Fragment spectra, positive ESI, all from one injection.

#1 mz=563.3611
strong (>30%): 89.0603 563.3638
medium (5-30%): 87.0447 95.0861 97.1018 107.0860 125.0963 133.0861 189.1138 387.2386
Fragments with one fitting formula: 133.0861 C6H13O3+, 107.0860 C8H11+, 97.1018 C7H13+, 95.0861 C7H11+, 89.0603 C4H9O2+, 87.0447 C4H7O2+. Eluted at 4.1 min.

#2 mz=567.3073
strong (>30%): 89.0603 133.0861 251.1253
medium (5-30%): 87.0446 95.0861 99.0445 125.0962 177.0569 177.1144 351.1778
Fragments with one fitting formula: 133.0861 C6H13O3+, 99.0445 C5H7O2+, 95.0861 C7H11+, 89.0603 C4H9O2+, 87.0446 C4H7O2+. Eluted at 4.1 min.

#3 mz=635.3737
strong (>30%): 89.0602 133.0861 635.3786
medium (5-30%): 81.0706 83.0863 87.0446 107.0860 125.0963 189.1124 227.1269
Fragments with one fitting formula: 133.0861 C6H13O3+, 107.0860 C8H11+, 89.0602 C4H9O2+, 87.0446 C4H7O2+, 83.0863 C6H11+, 81.0706 C6H9+. Eluted at 4.1 min.

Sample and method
Source given for the study: environmental samples
Acquired on: Q Exactive
Preparation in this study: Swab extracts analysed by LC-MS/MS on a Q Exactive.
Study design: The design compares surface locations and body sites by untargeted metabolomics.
Material: car surface swab
Project: MS Human habitat Group 3
